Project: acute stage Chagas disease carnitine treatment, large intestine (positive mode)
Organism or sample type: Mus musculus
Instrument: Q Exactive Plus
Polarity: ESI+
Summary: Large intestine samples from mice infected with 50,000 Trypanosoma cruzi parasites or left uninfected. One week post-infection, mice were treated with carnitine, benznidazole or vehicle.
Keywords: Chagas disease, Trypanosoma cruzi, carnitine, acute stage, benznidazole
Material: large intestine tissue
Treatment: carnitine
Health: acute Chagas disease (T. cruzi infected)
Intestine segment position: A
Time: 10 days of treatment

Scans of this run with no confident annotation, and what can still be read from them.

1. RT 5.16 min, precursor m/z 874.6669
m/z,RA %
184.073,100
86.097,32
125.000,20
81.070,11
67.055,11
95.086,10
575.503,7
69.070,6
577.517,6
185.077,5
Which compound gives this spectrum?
Fragments with one fitting formula: 95.086 C7H11+, 86.097 C5H12N+, 81.070 C6H9+, 69.070 C5H9+, 67.055 C5H7+.

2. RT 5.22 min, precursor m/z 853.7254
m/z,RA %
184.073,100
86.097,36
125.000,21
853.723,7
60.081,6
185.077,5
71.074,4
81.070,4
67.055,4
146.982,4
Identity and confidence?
Fragments with one fitting formula: 86.097 C5H12N+, 60.081 C3H10N+.

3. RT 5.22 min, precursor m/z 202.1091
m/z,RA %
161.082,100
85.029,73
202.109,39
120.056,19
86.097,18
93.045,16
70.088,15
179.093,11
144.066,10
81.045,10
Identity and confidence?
The ion is C10H12N5+. This scan alone may not settle the call. Estimated probability 0.97.
Peaks:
  81.045 C4H5N2+ (C6H7N3 lost)
  93.045 C5H5N2+ (C5H7N3 lost)
  120.056 C6H6N3+ (C4H6N2 lost)
  161.082 C8H9N4+ (C2H3N lost)
  202.109 C10H12N5+ precursor

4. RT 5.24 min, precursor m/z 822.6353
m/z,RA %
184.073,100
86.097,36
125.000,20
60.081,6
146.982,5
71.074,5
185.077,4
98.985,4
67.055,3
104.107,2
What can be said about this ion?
Probably PC O-40:5, C48H88NO7P, as [M+H]+. Estimated probability 0.89.
Peaks:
  60.081 C3H10N+
  86.097 C5H12N+
  125.000 C2H6O4P+
  184.073 C5H15NO4P+

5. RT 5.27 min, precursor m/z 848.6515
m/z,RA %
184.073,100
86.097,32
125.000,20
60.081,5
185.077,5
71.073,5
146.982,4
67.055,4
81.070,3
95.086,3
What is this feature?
Likely formula C50H90NO7P ([M+H]+, ion C50H91NO7P+). Estimated probability 0.87.
Peaks:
  60.081 C3H10N+
  86.097 C5H12N+
  125.000 C2H6O4P+
  184.073 C5H15NO4P+

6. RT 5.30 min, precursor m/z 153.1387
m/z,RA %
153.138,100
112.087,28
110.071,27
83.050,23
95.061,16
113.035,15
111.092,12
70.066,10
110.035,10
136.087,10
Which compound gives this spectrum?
Ion formula probably C9H17N2+. This scan alone may not settle the call.

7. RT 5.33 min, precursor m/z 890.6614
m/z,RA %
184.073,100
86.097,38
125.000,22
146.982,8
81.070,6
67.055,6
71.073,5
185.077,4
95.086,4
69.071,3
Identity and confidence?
Ion formula probably C50H94NNaO8P+. This ion alone may not settle the call. Estimated probability 0.85.
Peaks:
  67.055 C5H7+
  81.070 C6H9+
  86.097 C5H12N+
  95.086 C7H11+
  146.982 C2H5NaO4P+

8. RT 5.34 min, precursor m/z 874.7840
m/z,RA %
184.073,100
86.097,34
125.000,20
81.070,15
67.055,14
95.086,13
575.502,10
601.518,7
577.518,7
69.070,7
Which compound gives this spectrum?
Fragments with one fitting formula: 95.086 C7H11+, 86.097 C5H12N+, 81.070 C6H9+, 69.070 C5H9+, 67.055 C5H7+.

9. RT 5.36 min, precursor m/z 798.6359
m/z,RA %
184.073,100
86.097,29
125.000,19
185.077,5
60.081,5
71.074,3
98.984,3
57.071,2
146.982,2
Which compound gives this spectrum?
Probably PC O-38:3, C46H88NO7P, as [M+H]+. This scan alone may not settle the call. Estimated probability 0.78.
Peaks:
  60.081 C3H10N+
  86.097 C5H12N+
  125.000 C2H6O4P+
  184.073 C5H15NO4P+

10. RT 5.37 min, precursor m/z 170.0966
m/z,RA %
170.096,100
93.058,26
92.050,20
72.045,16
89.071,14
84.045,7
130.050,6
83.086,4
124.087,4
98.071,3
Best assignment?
The ion is C12H12N+.

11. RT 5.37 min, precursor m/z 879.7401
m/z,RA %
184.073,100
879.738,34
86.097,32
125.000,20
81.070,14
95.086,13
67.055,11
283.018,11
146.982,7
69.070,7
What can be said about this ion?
Fragments with one fitting formula: 95.086 C7H11+, 86.097 C5H12N+, 81.070 C6H9+, 69.070 C5H9+, 67.055 C5H7+.

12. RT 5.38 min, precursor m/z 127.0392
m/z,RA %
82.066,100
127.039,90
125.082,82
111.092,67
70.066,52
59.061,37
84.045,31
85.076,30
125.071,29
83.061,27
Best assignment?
Not annotated.

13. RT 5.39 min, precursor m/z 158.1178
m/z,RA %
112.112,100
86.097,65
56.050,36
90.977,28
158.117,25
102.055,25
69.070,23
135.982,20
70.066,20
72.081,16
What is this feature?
Likely formula C8H15NO2 ([M+H]+, ion C8H16NO2+). Estimated probability 0.84.
Possible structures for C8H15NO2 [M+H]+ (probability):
  2-(ethenylamino)-4-methylpentanoic acid, C=CNC(CC(C)C)C(=O)O 12%
  2-methyl-4-(2-methylpropyl)-1,3-oxazolidin-5-one, CC(C)CC1NC(C)OC1=O 4%
  not listed 84%
Peaks:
  56.050 C3H6N+ (C5H10O2 lost)
  69.070 C5H9+ (C3H7NO2 lost)
  70.066 C4H8N+ (C4H8O2 lost)
  72.081 C4H10N+ (C4H6O2 lost)
  86.097 C5H12N+ (C3H4O2 lost)
  102.055 C4H8NO2+ (C4H8 lost)
  112.112 C7H14N+ (CH2O2 lost)
  158.117 C8H16NO2+ precursor

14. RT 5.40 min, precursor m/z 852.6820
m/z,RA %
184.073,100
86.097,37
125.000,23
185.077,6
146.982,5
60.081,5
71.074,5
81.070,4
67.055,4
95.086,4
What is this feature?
A weak lead: PC O-42:4, C50H94NO7P, [M+H]+. Estimated probability 0.68.
Peaks:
  60.081 C3H10N+
  67.055 C5H7+
  81.070 C6H9+
  86.097 C5H12N+
  95.086 C7H11+
  125.000 C2H6O4P+
  184.073 C5H15NO4P+

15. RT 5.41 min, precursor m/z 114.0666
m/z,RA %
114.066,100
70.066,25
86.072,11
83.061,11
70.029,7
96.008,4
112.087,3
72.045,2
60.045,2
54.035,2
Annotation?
The ion is C4H8N3O+.

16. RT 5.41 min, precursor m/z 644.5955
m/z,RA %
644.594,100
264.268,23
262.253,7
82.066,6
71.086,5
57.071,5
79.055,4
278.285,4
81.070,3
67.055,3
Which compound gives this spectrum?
A weak lead: Cer 40:1;O2, C40H79NO3, [M+Na]+. Estimated probability 0.55.
Peaks:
  57.071 C4H9+
  67.055 C5H7+
  71.086 C5H11+
  79.055 C6H7+
  81.070 C6H9+
  82.066 C5H8N+
  262.253 C18H32N+
  278.285 C19H36N+
  644.594 C40H79NNaO3+ precursor

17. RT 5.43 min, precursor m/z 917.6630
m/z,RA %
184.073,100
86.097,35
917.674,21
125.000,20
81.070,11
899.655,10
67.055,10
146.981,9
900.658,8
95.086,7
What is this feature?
Neutral losses: H2O to 899.655. Fragments with one fitting formula: 95.086 C7H11+, 86.097 C5H12N+, 81.070 C6H9+, 67.055 C5H7+.

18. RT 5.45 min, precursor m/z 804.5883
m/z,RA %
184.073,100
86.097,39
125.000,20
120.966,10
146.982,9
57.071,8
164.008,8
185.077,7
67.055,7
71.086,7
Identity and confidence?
Ion formula probably C47H83NO7P+.
Peaks:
  57.071 C4H9+
  67.055 C5H7+
  71.086 C5H11+
  86.097 C5H12N+
  125.000 C2H6O4P+
  184.073 C5H15NO4P+

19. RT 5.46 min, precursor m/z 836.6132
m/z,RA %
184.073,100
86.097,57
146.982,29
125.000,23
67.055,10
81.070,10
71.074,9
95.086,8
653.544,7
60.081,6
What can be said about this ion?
A weak lead: PC 40:6, C48H84NO8P, [M+H]+. What was isolated is the M+2 isotope of that ion. Estimated probability 0.53.

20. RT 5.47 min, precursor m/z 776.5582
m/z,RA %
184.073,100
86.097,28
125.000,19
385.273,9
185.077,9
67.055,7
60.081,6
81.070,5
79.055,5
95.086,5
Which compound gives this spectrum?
Ion formula probably C45H79NO7P+. Estimated probability 0.85.
Peaks:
  60.081 C3H10N+
  67.055 C5H7+
  79.055 C6H7+
  81.070 C6H9+
  86.097 C5H12N+
  95.086 C7H11+
  125.000 C2H6O4P+
  184.073 C5H15NO4P+

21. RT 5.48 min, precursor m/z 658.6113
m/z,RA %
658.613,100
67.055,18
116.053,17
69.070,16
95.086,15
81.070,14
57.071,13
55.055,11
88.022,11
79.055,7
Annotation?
A weak lead: Cer 41:1;O2, C41H81NO3, [M+Na]+. This ion alone may not settle the call. Estimated probability 0.58.
Peaks:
  55.055 C4H7+
  57.071 C4H9+
  67.055 C5H7+
  69.070 C5H9+
  79.055 C6H7+
  81.070 C6H9+
  95.086 C7H11+
  658.613 C41H81NNaO3+ precursor

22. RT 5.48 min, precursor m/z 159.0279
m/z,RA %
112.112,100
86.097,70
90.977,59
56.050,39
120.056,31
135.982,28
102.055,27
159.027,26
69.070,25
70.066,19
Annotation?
Unknown.

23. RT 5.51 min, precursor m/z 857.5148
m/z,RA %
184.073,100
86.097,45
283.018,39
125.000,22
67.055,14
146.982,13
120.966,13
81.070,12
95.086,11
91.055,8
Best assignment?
Fragments with one fitting formula: 95.086 C7H11+, 91.055 C7H7+, 86.097 C5H12N+, 81.070 C6H9+, 67.055 C5H7+.

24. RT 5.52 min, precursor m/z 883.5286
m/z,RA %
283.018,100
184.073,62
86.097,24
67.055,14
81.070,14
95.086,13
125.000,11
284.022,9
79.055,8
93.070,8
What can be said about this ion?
Fragments with one fitting formula: 95.086 C7H11+, 93.070 C7H9+, 86.097 C5H12N+, 81.070 C6H9+, 79.055 C6H7+, 67.055 C5H7+.

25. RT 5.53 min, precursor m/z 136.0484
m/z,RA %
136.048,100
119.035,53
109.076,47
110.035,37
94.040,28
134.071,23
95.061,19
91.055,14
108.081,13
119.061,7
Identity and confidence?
Unassigned.

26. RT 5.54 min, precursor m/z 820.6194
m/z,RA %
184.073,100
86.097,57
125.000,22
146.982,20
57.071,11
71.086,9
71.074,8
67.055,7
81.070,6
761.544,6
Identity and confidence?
Probably PC O-40:6, C48H86NO7P, as [M+H]+. Estimated probability 0.76.
Peaks:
  57.071 C4H9+
  67.055 C5H7+
  71.086 C5H11+
  81.070 C6H9+
  86.097 C5H12N+
  125.000 C2H6O4P+
  184.073 C5H15NO4P+

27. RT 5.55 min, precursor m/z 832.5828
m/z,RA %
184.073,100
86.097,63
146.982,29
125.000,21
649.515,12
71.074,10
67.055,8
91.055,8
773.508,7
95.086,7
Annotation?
Ion formula probably C46H84NNaO8P+. Likely class: Glycerophospholipids. Estimated probability 0.57.
Peaks:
  67.055 C5H7+
  86.097 C5H12N+
  91.055 C7H7+
  95.086 C7H11+
  146.982 C2H5NaO4P+
  773.508 C43H75NaO8P+ (C3H9N lost)

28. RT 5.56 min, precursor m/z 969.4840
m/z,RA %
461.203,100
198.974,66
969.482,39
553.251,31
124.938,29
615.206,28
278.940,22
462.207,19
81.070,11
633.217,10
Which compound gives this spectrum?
Fragments with one fitting formula: 81.070 C6H9+.

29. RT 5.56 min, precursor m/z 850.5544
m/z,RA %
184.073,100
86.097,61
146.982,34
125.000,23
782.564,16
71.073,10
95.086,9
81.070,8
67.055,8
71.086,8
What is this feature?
Fragments with one fitting formula: 95.086 C7H11+, 86.097 C5H12N+, 81.070 C6H9+, 71.086 C5H11+, 67.055 C5H7+.

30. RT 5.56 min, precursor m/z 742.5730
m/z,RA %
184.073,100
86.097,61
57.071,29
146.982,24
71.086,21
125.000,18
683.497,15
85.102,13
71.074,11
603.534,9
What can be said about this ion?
Ion formula probably C40H82NNaO7P+. Estimated probability 0.53.
Peaks:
  57.071 C4H9+
  71.086 C5H11+
  85.102 C6H13+
  86.097 C5H12N+
  146.982 C2H5NaO4P+
  683.497 C37H73NaO7P+ (C3H9N lost)

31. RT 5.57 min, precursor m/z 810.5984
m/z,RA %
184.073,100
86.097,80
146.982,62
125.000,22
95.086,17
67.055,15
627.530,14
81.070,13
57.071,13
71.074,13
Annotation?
Likely formula C46H84NO8P ([M+H]+, ion C46H85NO8P+). This scan alone may not settle the call. Estimated probability 0.82.
Peaks:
  57.071 C4H9+
  67.055 C5H7+
  81.070 C6H9+
  86.097 C5H12N+
  95.086 C7H11+
  125.000 C2H6O4P+
  184.073 C5H15NO4P+

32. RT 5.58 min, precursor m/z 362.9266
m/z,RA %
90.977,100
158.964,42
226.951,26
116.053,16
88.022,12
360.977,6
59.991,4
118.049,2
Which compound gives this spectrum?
Reads as inorganic or metal-containing ion. Estimated probability 0.80.

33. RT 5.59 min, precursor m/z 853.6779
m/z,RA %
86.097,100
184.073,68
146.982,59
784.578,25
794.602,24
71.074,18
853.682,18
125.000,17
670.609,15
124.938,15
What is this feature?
Ion formula probably C47H95N2NaO7P+. This ion alone may not settle the call. Estimated probability 0.69.
Peaks:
  86.097 C5H12N+
  146.982 C2H5NaO4P+
  794.602 C44H86NNaO7P+ (C3H9N lost)
  853.682 C47H95N2NaO7P+ precursor

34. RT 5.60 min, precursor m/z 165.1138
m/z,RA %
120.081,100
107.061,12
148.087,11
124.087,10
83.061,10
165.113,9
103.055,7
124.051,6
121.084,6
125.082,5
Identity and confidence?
The ion is C8H13N4+.
